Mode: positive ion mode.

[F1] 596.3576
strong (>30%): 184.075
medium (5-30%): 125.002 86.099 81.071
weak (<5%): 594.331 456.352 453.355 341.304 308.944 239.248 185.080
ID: Probably PC 20:1;O2, C28H54NO10P, as [M+H]+. (p = 0.73). Retention time: 3.1 min.
Annotated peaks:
  81.071: C6H9+
  341.304: C21H41O3+

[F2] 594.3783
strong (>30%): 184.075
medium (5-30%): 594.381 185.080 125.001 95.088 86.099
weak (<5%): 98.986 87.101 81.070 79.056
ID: A weak lead: PC 21:1;O, C29H56NO9P, [M+H]+. (p = 0.51). Retention time: 3.2 min.
Annotated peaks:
  125.001: C2H6O4P+
  594.381: C29H57NO9P+ (precursor)

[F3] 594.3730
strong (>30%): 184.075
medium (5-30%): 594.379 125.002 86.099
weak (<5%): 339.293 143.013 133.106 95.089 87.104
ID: A weak lead: PC 21:1;O, C29H56NO9P, [M+H]+. This scan alone may not settle the call. (p = 0.50). Retention time: 3.2 min.
Annotated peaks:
  125.002: C2H6O4P+
  594.379: C29H57NO9P+ (precursor)

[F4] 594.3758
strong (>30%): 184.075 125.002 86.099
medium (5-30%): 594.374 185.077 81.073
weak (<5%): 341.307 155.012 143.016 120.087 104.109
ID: A weak lead: PC 21:1;O, C29H56NO9P, [M+H]+. (p = 0.50). Retention time: 3.1 min.

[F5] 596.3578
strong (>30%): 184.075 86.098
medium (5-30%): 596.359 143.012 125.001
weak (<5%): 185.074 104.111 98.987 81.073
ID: Probably PC 20:1;O2, C28H54NO10P, as [M+H]+. (p = 0.75). Retention time: 3.0 min.
Annotated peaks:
  125.001: C2H6O4P+
  596.359: C28H55NO10P+ (precursor)

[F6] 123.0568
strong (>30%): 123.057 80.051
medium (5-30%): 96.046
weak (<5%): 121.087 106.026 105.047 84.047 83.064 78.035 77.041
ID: Mass differences fit HCN to 96.046, HNCO to 80.051. Small ions: 80.051 C5H6N+. Retention time: 2.8 min.

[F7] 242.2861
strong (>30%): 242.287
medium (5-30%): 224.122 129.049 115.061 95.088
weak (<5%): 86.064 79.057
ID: Ion formula probably C16H36N+. This scan alone may not settle the call. Retention time: 3.1 min.

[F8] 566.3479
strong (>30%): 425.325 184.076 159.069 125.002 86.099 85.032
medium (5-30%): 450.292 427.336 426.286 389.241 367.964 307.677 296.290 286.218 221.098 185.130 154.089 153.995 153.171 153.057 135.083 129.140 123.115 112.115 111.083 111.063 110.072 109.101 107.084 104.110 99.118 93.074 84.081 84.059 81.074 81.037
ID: Composition C27H53NO9P+; not identified further. This scan alone may not settle the call. Some main peaks are unassigned, so the spectrum may be mixed. Retention time: 2.9 min.

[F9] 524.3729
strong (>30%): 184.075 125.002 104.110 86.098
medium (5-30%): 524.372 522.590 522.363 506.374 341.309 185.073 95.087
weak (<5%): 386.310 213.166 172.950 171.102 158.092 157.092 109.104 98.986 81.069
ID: Composition C26H55NO7P+; not identified further. This scan alone may not settle the call. (p = 0.97). Retention time: 3.2 min.

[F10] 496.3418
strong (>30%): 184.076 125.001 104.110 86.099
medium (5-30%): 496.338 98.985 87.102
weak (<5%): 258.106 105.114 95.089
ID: Composition C24H51NO7P+; not identified further. Likely class: Glycerophospholipids. This scan alone may not settle the call. (p = 0.98). Retention time: 3.0 min.
Annotated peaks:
  98.985: H4O4P+
  125.001: C2H6O4P+
  184.076: C12H10NO+
  496.338: C24H51NO7P+ (precursor)

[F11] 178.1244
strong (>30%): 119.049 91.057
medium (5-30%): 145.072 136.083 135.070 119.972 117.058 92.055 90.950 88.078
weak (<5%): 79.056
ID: Ion formula probably C11H16NO+. This scan alone may not settle the call. Some main peaks are unassigned, so the spectrum may be mixed. Retention time: 2.9 min.

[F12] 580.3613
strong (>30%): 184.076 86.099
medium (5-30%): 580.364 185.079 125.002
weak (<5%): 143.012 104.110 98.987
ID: C28H55NO9P+; most likely C28H54NO9P as [M+H]+. No structure assigned. Likely class: Glycerophospholipids. (p = 0.92). Retention time: 3.1 min.
Annotated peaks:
  184.076: C12H10NO+
  580.364: C28H55NO9P+ (precursor)

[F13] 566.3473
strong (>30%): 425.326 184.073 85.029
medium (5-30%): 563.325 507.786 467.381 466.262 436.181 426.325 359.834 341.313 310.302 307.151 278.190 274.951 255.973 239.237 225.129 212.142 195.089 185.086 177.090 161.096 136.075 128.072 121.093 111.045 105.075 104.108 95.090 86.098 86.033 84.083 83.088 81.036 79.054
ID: Composition C27H53NO9P+; not identified further. Likely class: Glycerophospholipids. This scan alone may not settle the call. (p = 0.95). Retention time: 3.0 min.
Annotated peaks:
  79.054: C6H7+
  85.029: C4H5O2+
  86.098: C5H12N+
  104.108: C5H14NO+
  111.045: C6H7O2+
  136.075: C8H10NO+
  161.096: C11H13O+
  177.090: C11H13O2+
  184.073: C5H15NO4P+
  225.129: C16H17O+
  239.237: C16H31O+
  425.326: C25H45O5+ loss of C2H8NO4P
  466.262: C21H41NO8P+ loss of C6H12O

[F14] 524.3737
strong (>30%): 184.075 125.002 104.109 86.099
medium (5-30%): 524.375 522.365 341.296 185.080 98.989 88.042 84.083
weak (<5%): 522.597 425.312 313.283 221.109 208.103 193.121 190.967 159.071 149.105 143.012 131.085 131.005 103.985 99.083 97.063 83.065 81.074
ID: Composition C26H55NO7P+; not identified further. This scan alone may not settle the call. (p = 0.97). Retention time: 3.2 min.

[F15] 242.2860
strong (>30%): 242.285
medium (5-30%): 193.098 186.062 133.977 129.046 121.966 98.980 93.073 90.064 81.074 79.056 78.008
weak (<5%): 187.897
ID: Ion formula probably C16H36N+. This scan alone may not settle the call. Retention time: 3.1 min.

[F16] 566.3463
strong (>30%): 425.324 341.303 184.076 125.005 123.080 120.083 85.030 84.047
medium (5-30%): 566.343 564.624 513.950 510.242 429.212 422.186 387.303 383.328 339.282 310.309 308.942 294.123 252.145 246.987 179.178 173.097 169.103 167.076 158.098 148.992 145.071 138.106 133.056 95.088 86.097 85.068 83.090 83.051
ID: Composition C27H53NO9P+; not identified further. Likely class: Glycerophospholipids. This scan alone may not settle the call. (p = 0.94). Retention time: 2.9 min.
Annotated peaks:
  83.051: C5H7O+
  85.030: C4H5O2+
  86.097: C5H12N+
  120.083: C8H10N+
  123.080: C8H11O+
  158.098: C11H12N+
  169.103: C13H13+
  173.097: C12H13O+
  179.178: C13H23+
  184.076: C12H10NO+
  252.145: C10H22NO6+
  310.309: C20H40NO+
  341.303: C21H41O3+
  387.303: C22H44O3P+ loss of C5H9NO6
  425.324: C25H45O5+ loss of C2H8NO4P
  566.343: C27H53NO9P+ (precursor)

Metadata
Organisms in the study include: Mus musculus, Trypanosoma cruzi
Mass spectrometer: maXis
Preparation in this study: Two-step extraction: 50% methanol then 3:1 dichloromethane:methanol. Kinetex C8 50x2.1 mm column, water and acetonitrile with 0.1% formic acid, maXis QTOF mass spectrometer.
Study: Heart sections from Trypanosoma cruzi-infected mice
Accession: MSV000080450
